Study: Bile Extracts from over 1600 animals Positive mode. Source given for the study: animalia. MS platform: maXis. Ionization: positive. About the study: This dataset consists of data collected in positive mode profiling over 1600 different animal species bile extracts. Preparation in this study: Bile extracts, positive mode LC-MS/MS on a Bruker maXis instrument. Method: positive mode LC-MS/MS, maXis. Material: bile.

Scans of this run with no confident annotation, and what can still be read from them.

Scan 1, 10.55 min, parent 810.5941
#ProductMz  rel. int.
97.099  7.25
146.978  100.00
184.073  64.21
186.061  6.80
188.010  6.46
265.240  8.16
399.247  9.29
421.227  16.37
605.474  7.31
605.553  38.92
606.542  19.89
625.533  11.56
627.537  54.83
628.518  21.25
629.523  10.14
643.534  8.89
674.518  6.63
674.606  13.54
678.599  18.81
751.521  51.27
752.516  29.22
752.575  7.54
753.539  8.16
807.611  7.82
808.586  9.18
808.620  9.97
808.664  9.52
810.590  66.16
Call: Tentative composition C46H85NO8P+. Class: Glycerophospholipids. (p = 0.76).
Peaks:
m/z 97.099 C7H13+
m/z 188.010 C6H7NO4P+
m/z 606.542 C38H72NO4+
m/z 674.518 C41H73NO4P+
m/z 674.606 C43H80NO4+
m/z 678.599 C42H80NO5+
m/z 751.521 C43H76O8P+ (C3H9N lost)
m/z 752.516 C42H75NO8P+ (C4H10 lost)
m/z 753.539 C43H78O8P+ (C3H7N lost)
m/z 810.590 C46H85NO8P+ (precursor)

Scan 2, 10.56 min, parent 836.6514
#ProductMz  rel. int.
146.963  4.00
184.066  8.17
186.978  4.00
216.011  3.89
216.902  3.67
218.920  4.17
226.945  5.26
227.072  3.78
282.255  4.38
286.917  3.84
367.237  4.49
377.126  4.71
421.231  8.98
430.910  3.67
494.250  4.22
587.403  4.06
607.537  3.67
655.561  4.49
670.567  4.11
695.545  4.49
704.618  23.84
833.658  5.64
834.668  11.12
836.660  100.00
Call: Tentative composition C47H91NNaO9+. This ion alone may not settle the call.

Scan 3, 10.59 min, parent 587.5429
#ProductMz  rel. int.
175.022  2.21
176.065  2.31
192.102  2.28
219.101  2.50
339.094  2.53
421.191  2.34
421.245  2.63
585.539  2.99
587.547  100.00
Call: Likely inorganic or metal-containing ion. This scan alone may not settle the call. (p = 0.78)

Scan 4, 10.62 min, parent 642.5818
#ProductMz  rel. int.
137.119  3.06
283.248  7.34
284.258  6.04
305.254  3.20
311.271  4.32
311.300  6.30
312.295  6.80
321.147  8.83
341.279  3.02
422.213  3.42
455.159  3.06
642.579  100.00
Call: Tentative composition C42H76NO3+. This scan alone may not settle the call.

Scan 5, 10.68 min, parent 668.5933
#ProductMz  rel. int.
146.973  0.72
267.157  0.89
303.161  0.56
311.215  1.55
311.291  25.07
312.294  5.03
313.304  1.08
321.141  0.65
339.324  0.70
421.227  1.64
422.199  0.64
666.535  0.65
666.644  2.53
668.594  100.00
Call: Likely inorganic or metal-containing ion. This scan alone may not settle the call. (p = 0.78)

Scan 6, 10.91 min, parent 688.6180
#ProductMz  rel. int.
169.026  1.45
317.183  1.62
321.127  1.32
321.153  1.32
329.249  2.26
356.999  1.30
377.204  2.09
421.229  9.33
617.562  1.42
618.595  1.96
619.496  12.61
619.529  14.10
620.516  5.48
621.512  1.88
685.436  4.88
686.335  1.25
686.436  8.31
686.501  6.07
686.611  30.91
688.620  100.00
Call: Likely inorganic or metal-containing ion. This scan alone may not settle the call. (p = 0.78)

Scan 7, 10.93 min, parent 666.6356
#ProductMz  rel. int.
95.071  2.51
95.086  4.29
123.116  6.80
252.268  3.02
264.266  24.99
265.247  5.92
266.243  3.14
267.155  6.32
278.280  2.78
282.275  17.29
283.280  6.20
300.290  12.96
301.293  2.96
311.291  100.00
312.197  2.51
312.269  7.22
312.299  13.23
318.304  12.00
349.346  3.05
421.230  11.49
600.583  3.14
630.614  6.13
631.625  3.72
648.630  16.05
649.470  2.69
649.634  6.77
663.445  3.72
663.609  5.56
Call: C42H84NO4+; most likely C42H83NO4 as [M+H]+. No structure assigned. (p = 0.96).
Peaks:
m/z 95.086 C7H11+
m/z 123.116 C9H15+
m/z 264.266 C18H34N+
m/z 282.275 C18H36NO+
m/z 300.290 C18H38NO2+
m/z 311.291 C20H39O2+
m/z 312.269 C22H34N+
m/z 630.614 C42H80NO2+ (2 H2O lost)
m/z 648.630 C42H82NO3+ (H2O lost)

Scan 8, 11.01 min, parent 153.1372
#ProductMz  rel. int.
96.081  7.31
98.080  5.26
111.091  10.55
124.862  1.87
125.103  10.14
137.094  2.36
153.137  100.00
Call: The ion is C9H17N2+. This scan alone may not settle the call.

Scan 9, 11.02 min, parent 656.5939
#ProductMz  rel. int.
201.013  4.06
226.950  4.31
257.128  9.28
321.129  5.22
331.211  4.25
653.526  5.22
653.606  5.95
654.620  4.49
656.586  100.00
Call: The ion is C41H79NNaO3+. This ion alone may not settle the call.

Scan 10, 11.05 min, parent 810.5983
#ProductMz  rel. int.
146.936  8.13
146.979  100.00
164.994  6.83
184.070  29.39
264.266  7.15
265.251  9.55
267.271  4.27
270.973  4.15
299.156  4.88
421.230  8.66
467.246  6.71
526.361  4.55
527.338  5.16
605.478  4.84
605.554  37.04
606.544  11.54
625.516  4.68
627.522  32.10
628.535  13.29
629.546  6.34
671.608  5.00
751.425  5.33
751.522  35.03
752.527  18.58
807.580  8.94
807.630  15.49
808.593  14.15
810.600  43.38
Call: The ion is C44H86NNaO8P+. Class: Glycerophospholipids. (p = 0.94).
Peaks:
m/z 751.522 C41H77NaO8P+ (C3H9N lost)

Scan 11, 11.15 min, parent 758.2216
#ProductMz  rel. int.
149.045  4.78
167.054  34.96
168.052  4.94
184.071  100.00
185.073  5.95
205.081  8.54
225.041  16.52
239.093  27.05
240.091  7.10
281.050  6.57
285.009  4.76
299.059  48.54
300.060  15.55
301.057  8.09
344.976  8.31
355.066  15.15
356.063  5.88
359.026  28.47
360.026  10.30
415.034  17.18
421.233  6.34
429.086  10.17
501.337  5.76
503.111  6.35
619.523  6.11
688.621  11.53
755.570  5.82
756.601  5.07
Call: Likely siloxane background ion. (p = 0.95)

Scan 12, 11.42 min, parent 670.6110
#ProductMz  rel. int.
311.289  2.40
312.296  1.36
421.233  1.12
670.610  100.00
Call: Likely inorganic or metal-containing ion. This scan alone may not settle the call. (p = 0.78)

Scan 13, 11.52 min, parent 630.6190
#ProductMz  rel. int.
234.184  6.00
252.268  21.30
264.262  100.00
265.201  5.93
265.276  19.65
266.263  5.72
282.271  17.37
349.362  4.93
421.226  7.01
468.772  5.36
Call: Tentative composition C42H80NO2+. This ion alone may not settle the call. Some main peaks are unassigned, so the spectrum may be mixed.

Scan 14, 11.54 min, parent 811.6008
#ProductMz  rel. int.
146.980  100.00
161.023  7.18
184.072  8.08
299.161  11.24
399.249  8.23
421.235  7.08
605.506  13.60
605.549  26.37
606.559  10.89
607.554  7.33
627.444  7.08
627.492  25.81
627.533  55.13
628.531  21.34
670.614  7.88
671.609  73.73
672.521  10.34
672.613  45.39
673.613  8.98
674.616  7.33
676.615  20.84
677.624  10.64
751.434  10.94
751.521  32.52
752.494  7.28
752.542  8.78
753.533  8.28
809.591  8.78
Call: Tentative composition C46H85NO8P+. Class: Glycerophospholipids. The selected precursor is its M+1 isotope peak. (p = 0.80)

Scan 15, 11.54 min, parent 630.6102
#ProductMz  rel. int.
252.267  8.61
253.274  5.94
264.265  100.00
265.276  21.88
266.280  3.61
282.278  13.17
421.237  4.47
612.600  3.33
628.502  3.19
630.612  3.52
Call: Tentatively the lipid Cer 42:2;O2 (C42H81NO3, [M+H-H2O]+). (p = 0.67).
Peaks:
m/z 252.267 C17H34N+
m/z 264.265 C18H34N+
m/z 282.278 C18H36NO+
m/z 630.612 C42H80NO2+ (precursor)

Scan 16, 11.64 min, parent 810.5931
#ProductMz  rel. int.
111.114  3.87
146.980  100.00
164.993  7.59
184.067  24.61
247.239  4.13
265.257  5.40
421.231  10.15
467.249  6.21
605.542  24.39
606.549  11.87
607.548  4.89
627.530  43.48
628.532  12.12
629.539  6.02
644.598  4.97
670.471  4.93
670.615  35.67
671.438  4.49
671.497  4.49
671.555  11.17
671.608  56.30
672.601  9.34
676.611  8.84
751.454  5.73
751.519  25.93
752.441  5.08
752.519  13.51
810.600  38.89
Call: Tentative composition C46H85NO8P+.

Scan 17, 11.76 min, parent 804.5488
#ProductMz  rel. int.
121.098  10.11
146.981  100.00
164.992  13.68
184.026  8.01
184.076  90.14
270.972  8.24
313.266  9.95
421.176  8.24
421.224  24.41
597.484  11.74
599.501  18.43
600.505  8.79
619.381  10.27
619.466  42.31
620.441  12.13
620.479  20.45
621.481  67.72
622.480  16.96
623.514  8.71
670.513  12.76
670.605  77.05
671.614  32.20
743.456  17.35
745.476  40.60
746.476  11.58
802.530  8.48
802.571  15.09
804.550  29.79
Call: Tentative composition C46H79NO8P+. Class: Glycerophospholipids. (p = 0.76).
Peaks:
m/z 164.992 C4H6O5P+
m/z 184.076 C12H10NO+
m/z 599.501 C39H67O4+
m/z 620.441 C36H63NO5P+
m/z 745.476 C43H70O8P+ (C3H9N lost)
m/z 746.476 C42H69NO8P+ (C4H10 lost)
m/z 804.550 C46H79NO8P+ (precursor)

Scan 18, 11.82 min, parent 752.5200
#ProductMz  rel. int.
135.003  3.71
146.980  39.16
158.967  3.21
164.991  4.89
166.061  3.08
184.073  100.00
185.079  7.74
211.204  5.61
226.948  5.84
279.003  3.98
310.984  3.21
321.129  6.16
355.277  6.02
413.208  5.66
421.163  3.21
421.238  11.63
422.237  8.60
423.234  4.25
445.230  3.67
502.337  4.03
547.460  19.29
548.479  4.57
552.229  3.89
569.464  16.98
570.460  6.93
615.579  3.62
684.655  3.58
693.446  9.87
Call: C42H75NO8P+; most likely C42H74NO8P as [M+H]+. No structure assigned. Class: Glycerophospholipids. (p = 0.76).
Peaks:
m/z 211.204 C14H27O+
m/z 693.446 C39H66O8P+ (C3H9N lost)

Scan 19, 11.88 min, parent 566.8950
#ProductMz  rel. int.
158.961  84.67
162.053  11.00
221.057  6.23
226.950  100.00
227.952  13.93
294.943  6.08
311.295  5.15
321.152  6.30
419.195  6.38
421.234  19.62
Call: Likely inorganic or metal-containing ion. (p = 0.80)
